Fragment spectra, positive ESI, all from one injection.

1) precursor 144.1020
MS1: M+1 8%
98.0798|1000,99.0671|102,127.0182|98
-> Tentative composition C7H14NO2+. Much of the strong signal is not assigned to this ion. RT 7.4 min. CE 35.

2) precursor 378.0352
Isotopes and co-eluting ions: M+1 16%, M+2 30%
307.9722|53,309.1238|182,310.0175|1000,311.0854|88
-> Reads as inorganic or metal-containing ion. A better scan would help confirm this. RT 7.5 min. CE 35.

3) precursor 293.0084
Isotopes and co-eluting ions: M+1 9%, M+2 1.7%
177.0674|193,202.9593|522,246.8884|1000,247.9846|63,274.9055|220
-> Reads as inorganic or metal-containing ion. RT 7.5 min. CE 35.

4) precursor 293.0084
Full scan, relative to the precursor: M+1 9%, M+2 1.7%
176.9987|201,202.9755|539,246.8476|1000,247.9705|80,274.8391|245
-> Reads as inorganic or metal-containing ion. RT 7.4 min. CE 35.

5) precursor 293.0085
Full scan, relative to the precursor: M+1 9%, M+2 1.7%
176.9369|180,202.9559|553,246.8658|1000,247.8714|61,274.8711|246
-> Reads as inorganic or metal-containing ion. RT 7.4 min. CE 35.

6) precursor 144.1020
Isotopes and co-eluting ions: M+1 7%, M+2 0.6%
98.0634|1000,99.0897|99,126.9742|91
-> Tentative composition C7H14NO2+. Much of the strong signal is not assigned to this ion. RT 7.4 min. CE 35.

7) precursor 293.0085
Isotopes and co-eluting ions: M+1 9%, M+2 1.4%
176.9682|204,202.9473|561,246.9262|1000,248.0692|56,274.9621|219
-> Reads as inorganic or metal-containing ion. A better scan would help confirm this. RT 7.5 min. CE 35.

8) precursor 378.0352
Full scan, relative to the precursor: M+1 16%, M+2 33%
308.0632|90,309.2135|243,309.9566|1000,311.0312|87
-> Reads as inorganic or metal-containing ion. A better scan would help confirm this. RT 7.4 min. CE 35.

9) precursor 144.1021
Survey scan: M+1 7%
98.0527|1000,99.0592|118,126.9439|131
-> Tentative composition C7H14NO2+. Much of the strong signal is not assigned to this ion. RT 7.5 min. CE 35.

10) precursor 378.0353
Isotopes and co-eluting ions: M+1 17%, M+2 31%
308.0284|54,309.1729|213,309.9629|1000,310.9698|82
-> Reads as inorganic or metal-containing ion. A better scan would help confirm this. RT 7.4 min. CE 35.

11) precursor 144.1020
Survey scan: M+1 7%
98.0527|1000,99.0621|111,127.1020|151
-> Tentative composition C7H14NO2+. Much of the strong signal is not assigned to this ion. RT 7.5 min. CE 35.

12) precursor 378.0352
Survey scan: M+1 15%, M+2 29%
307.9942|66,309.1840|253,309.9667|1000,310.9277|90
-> Reads as inorganic or metal-containing ion. RT 7.5 min. CE 35.

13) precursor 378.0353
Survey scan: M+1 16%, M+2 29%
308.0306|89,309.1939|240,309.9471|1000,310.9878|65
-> Reads as inorganic or metal-containing ion. A better scan would help confirm this. RT 7.5 min. CE 35.

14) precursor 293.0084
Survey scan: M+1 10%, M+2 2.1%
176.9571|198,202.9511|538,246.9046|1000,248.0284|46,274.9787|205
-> Reads as inorganic or metal-containing ion. RT 7.5 min. CE 35.

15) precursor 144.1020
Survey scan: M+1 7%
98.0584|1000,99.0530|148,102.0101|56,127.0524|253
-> Tentative composition C7H14NO2+. Much of the strong signal is not assigned to this ion. RT 7.5 min. CE 35.

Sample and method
Listed for the study as a whole: Jatropha curcas, blank sample
Mass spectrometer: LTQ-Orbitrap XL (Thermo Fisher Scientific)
Sample metadata: isolate: KDRI2022_SE15_JC0004; dev stage: stage 4; tissue: fruit; organism: Jatropha curcas
Project: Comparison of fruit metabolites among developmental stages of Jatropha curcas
